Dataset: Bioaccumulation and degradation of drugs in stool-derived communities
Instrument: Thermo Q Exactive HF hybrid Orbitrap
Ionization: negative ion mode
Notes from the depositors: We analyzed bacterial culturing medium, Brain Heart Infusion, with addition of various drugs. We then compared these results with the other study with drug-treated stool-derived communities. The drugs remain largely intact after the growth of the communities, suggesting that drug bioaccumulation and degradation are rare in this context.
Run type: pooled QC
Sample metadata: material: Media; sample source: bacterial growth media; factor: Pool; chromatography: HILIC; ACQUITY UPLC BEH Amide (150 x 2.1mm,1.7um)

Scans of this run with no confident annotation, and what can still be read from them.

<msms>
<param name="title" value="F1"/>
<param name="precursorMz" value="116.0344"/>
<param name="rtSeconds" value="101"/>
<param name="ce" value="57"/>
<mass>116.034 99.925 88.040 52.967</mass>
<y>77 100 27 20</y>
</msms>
Composition C4H6NO3-; not identified further. This scan alone may not settle the call.

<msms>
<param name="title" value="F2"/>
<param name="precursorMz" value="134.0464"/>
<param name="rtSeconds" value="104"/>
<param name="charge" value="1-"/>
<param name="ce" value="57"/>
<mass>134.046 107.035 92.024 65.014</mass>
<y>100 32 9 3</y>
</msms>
[M-H]- of C5H5N5; best candidate, uncertain: Adenine, Nc1nc[nH]c2ncnc1-2. This scan alone may not settle the call. Confidence 0.61.
Chance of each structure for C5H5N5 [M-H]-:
- Adenine, Nc1nc[nH]c2ncnc1-2: 0.61
- something else: 0.39
Peak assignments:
- 134.046 = C5H4N5- (precursor)
- 107.035 = C4H3N4- (loss of HCN)
- 92.024 = C4H2N3- (loss of CH2N2)
- 65.014 = C3HN2- (loss of C2H3N3)

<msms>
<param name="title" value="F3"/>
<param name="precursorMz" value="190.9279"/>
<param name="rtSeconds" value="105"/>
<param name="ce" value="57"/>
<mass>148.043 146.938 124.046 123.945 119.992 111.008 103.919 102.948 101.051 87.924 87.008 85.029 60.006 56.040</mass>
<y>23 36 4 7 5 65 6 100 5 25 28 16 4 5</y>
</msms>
Likely inorganic or metal-containing ion. Confidence 0.80. The spectrum may be mixed.

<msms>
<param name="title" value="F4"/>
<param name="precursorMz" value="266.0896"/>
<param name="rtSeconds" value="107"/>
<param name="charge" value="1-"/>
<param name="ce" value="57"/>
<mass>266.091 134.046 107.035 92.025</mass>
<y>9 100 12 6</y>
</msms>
Likely Adenosine, Nc1ncnc2c1ncn2C1OC(CO)C(O)C1O (C10H13N5O4, [M-H]-). Confidence 0.78.
Chance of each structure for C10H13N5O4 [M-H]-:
- Adenosine, Nc1ncnc2c1ncn2C1OC(CO)C(O)C1O: 0.78
- something else: 0.22
Peak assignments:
- 266.091 = C10H12N5O4- (precursor)
- 134.046 = C5H4N5- deprotonated adenine
- 92.025 = C4H2N3- (loss of C6H10N2O4)

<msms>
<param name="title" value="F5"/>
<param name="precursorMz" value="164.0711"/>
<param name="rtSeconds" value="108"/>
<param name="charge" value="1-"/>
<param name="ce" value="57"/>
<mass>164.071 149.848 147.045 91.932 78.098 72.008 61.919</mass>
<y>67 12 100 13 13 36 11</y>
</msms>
[M-H]- of C9H11NO2; probably Phenylalanine, NC(Cc1ccccc1)C(=O)O or a near isomer. Confidence 0.81.
Chance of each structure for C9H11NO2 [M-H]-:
- Phenylalanine, NC(Cc1ccccc1)C(=O)O: 0.46
- something else: 0.54
Peak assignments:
- 164.071 = C9H10NO2- (precursor)
- 147.045 = C9H7O2- (loss of NH3)
- 72.008 = C2H2NO2- (loss of C7H8)

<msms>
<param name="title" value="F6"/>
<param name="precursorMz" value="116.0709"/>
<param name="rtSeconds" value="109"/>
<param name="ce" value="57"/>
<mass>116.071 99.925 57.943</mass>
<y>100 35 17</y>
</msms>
Tentative composition C5H10NO2-. This scan alone may not settle the call.

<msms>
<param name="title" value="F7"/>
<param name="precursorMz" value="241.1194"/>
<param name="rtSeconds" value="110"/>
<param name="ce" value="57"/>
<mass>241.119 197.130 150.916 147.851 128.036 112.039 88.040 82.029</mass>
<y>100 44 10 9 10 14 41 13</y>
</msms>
Tentative composition C11H17N2O4-. Confidence 0.52. The spectrum may be mixed.
Chance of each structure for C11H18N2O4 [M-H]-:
- Pyroglutamylleucine, CC(C)CC(NC(=O)C1CCC(=O)N1)C(=O)O: 0.12
- O=C(O)CN(CC(=O)O)C1CCN(C2CC2)C1: 0.03
- PyroglutamylIsoleucine, CCC(C)C(NC(=O)C1CCC(=O)N1)C(=O)O: 0.03
- something else: 0.82
Peak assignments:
- 241.119 = C11H17N2O4- (precursor)
- 197.130 = C10H17N2O2- (loss of CO2)
- 128.036 = C5H6NO3- (loss of C6H11NO)
- 112.039 = C5H6NO2- (loss of C6H11NO2)
- 88.040 = C3H6NO2- (loss of C8H11NO2)
- 82.029 = C4H4NO- (loss of C7H13NO3)

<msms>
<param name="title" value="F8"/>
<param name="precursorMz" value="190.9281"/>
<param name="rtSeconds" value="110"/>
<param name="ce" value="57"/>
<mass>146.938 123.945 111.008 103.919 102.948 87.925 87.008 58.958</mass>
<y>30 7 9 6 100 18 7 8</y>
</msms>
Likely inorganic or metal-containing ion. Confidence 0.80.
